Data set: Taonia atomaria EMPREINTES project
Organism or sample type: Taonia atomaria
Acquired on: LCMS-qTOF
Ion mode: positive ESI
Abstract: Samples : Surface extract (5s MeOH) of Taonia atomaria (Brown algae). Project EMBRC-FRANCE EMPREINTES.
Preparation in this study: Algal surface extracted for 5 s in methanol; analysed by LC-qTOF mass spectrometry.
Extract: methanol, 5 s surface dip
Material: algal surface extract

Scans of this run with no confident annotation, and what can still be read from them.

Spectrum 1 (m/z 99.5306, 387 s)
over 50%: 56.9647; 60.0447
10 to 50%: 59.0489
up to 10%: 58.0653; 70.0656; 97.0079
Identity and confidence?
Formula: undetermined. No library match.

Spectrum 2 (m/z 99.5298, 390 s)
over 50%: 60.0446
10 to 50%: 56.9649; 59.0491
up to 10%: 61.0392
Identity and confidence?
Formula: undetermined. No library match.

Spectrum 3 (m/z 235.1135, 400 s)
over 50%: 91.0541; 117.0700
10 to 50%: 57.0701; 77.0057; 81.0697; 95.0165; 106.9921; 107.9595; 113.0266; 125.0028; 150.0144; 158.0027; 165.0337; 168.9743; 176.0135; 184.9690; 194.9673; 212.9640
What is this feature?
By mass alone: 117.0700 C9H9+, 91.0541 C7H7+, 81.0697 C6H9+, 57.0701 C4H9+. Often a marker: 91.0541 (benzyl or tropylium); isomers are possible. Formula: undetermined. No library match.

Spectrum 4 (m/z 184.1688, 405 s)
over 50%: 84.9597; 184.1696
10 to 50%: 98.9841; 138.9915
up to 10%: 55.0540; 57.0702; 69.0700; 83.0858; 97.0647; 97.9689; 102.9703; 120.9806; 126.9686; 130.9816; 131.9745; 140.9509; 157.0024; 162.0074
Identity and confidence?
Best ion formula, uncertain: C11H22NO+. Much of the strong signal is not assigned to this ion.

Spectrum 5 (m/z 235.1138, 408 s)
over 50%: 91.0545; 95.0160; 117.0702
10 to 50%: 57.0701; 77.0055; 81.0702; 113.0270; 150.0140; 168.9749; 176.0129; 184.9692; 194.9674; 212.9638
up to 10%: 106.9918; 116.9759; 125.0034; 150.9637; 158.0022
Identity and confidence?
Best ion formula, uncertain: C14H19OS+.
Fragment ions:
57.0701: C4H9+
77.0055: C2H5OS+
81.0702: C6H9+
91.0545: C7H7+
117.0702: C9H9+

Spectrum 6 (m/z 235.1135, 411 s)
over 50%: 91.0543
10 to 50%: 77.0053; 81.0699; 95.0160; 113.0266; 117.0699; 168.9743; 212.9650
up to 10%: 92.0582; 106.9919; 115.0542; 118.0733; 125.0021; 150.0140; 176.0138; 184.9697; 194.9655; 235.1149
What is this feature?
Best ion formula, uncertain: C14H19OS+.
Fragment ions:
77.0053: C2H5OS+
81.0699: C6H9+
91.0543: C7H7+
115.0542: C9H7+
117.0699: C9H9+
235.1149: C14H19OS+ (precursor)

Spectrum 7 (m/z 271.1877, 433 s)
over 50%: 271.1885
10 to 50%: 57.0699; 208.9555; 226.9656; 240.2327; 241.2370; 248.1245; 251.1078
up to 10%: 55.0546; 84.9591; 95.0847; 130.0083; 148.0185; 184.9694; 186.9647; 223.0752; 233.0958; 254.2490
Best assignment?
By mass alone: 57.0699 C4H9+, 55.0546 C4H7+. Formula: undetermined. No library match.

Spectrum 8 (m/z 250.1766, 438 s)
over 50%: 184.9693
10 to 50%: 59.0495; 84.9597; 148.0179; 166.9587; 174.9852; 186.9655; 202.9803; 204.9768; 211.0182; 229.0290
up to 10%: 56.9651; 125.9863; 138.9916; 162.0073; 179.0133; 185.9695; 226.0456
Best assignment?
Composition C13H25NNaO2+; not identified further. This ion alone may not settle the call. Much of the strong signal is not assigned to this ion.

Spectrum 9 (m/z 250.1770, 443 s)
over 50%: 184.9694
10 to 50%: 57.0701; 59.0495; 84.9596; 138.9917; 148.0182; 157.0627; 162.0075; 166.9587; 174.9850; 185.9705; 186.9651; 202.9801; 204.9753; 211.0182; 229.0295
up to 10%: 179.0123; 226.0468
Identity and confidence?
Composition C13H25NNaO2+; not identified further. This ion alone may not settle the call. Much of the strong signal is not assigned to this ion.

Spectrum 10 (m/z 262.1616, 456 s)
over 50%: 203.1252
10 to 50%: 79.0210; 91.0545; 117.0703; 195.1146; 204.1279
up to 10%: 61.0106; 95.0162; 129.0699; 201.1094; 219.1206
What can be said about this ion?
By mass alone: 129.0699 C10H9+, 117.0703 C9H9+, 91.0545 C7H7+. Often a marker: 91.0545 (benzyl or tropylium); isomers are possible. Formula: undetermined. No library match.

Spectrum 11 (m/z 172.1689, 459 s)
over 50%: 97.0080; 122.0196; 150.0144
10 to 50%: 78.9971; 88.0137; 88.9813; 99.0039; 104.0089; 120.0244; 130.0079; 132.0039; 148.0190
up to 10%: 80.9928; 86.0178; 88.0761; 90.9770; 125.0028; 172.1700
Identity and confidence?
Best ion formula, uncertain: C10H22NO+. Much of the strong signal is not assigned to this ion.

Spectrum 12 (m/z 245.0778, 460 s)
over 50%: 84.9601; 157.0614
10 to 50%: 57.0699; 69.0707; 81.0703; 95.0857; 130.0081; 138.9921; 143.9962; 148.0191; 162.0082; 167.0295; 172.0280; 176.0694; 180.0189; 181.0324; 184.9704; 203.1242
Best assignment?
Best ion formula, uncertain: C12H14NaO4+. Much of the strong signal is not assigned to this ion.

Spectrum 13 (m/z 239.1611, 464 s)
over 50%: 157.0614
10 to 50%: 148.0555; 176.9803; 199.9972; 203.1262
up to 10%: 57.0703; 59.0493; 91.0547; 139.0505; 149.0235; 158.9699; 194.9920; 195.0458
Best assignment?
Best ion formula, uncertain: C14H23O3+. The call may need more than this one scan. Much of the strong signal is not assigned to this ion.

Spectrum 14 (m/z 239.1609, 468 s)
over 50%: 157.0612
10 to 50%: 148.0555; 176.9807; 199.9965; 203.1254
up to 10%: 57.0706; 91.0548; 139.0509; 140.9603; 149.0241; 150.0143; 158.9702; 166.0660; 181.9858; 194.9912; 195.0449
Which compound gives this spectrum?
Best ion formula, uncertain: C14H23O3+. The call may need more than this one scan. Much of the strong signal is not assigned to this ion.

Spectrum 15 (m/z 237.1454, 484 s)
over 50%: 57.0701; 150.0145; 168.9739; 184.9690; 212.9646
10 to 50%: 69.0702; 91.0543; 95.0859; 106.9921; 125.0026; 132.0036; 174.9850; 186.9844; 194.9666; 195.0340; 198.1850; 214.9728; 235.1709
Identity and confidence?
Best ion formula, uncertain: C12H22NaO3+. The call may need more than this one scan. Much of the strong signal is not assigned to this ion.

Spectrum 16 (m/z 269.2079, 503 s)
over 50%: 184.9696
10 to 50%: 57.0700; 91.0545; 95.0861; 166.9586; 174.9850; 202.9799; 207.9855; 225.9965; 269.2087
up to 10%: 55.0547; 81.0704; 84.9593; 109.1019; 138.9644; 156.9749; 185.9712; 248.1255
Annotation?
Best ion formula, uncertain: C16H29O3+. The call may need more than this one scan. Much of the strong signal is not assigned to this ion.

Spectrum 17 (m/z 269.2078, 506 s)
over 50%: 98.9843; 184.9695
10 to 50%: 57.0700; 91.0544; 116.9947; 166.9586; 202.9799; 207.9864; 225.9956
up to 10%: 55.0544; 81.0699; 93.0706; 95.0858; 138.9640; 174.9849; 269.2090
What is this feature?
Best ion formula, uncertain: C16H29O3+. The call may need more than this one scan. Much of the strong signal is not assigned to this ion.

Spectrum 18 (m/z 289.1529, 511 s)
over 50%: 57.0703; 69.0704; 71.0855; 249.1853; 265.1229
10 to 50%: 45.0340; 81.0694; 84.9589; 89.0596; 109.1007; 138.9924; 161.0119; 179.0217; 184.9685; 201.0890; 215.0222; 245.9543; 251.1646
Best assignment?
Composition C12H27NaO4P+; not identified further. This ion alone may not settle the call. Much of the strong signal is not assigned to this ion.

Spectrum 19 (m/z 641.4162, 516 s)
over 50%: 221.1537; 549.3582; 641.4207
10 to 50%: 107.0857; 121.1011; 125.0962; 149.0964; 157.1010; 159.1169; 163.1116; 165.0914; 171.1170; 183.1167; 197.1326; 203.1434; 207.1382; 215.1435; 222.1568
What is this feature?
By mass alone: 171.1170 C13H15+, 159.1169 C12H15+, 157.1010 C12H13+, 121.1011 C9H13+, 107.0857 C8H11+. Candidate ion formulas, none certain: C42H57O5+ 0.19. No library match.

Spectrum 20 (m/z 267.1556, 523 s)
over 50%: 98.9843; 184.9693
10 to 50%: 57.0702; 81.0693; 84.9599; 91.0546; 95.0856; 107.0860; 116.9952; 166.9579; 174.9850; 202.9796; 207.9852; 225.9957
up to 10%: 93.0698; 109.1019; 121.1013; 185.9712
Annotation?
Composition C13H24NaO4+; not identified further. This ion alone may not settle the call. Much of the strong signal is not assigned to this ion.

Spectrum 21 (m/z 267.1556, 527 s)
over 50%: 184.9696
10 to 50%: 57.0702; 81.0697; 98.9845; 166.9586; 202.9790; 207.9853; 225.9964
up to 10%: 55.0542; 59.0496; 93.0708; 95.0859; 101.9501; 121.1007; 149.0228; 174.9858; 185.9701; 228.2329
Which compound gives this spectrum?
Best ion formula, uncertain: C13H24NaO4+. This ion alone may not settle the call. Much of the strong signal is not assigned to this ion.

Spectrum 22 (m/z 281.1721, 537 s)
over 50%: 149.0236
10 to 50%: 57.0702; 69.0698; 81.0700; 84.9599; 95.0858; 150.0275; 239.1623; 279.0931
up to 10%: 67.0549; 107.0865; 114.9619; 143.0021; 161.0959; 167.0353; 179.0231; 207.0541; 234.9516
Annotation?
Best ion formula, uncertain: C14H26NaO4+. The call may need more than this one scan.

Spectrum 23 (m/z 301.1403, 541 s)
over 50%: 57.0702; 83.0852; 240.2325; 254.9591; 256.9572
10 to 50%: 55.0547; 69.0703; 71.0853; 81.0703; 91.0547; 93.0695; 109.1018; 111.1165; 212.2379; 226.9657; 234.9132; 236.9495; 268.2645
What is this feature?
Best ion formula, uncertain: C16H22NaO4+. A better scan would help confirm this. Much of the strong signal is not assigned to this ion.

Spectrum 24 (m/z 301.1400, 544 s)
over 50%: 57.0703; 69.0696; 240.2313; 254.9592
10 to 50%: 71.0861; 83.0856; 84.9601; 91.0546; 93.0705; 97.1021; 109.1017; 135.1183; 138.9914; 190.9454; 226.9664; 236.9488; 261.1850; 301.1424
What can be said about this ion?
Best ion formula, uncertain: C16H22NaO4+. A better scan would help confirm this. Much of the strong signal is not assigned to this ion.

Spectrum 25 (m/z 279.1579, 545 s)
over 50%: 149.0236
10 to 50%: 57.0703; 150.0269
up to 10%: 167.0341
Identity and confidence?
Tentatively Dibutyl phthalate, CCCCOC(=O)c1ccccc1C(=O)OCCCC or a related isomer (C16H22O4, [M+H]+). Likely class: Benzene and substituted derivatives.
Ranked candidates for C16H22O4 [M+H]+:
Dibutyl phthalate, CCCCOC(=O)c1ccccc1C(=O)OCCCC: 0.55
Diisobutyl phthalate, CC(C)COC(=O)c1ccccc1C(=O)OCC(C)C: 0.11
not listed: 0.34
Fragment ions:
57.0703: C4H9+
149.0236: C8H5O3+
167.0341: C8H7O4+
